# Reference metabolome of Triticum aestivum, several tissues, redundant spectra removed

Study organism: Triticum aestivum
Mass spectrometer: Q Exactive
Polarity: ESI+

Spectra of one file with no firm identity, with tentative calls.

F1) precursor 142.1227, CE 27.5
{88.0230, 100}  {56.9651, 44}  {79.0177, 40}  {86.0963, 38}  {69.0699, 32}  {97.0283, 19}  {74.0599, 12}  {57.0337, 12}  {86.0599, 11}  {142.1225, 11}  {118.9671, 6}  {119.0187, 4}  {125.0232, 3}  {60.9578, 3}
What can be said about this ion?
Best ion formula, uncertain: C8H16NO+. Much of the strong signal is not assigned to this ion.

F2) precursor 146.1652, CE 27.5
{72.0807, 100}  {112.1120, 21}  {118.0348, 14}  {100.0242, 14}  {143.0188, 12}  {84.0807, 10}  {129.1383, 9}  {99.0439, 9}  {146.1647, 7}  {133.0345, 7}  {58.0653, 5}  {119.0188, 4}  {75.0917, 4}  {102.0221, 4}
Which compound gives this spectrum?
Tentatively spermidine, NCCCCNCCCN (C7H19N3, [M+H]+). Likely class: Organonitrogen compounds. Confidence 0.56.
Chance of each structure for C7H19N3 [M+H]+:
- spermidine, NCCCCNCCCN: 0.56
- not listed: 0.44
Assigned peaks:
- m/z 146.1647 C7H20N3+ (precursor)
- m/z 129.1383 C7H17N2+ (NH3 lost)
- m/z 72.0807 C4H10N+ (C3H10N2 lost)
- m/z 58.0653 C3H8N+ (C4H12N2 lost)

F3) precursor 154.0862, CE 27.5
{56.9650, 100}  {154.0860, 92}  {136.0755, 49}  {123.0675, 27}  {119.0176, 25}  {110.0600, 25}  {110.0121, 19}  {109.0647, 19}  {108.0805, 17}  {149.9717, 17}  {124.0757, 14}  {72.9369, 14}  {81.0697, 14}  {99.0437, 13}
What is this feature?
Composition C8H12NO2+; not identified further. Confidence 0.99.
Chance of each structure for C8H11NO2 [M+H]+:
- 4-Deoxypyridoxine, Cc1ncc(CO)c(C)c1O: 0.46
- not listed: 0.54
Assigned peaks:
- m/z 154.0860 C8H12NO2+ (precursor)
- m/z 136.0755 C8H10NO+ (H2O lost)
- m/z 124.0757 C7H10NO+ (CH2O lost)
- m/z 123.0675 C7H9NO+•
- m/z 110.0600 C6H8NO+ (C2H4O lost)
- m/z 109.0647 C7H9O+ (CH3NO lost)
- m/z 108.0805 C7H10N+ (CH2O2 lost)
- m/z 99.0437 C5H7O2+ (C3H5N lost)
- m/z 81.0697 C6H9+ (C2H3NO2 lost)
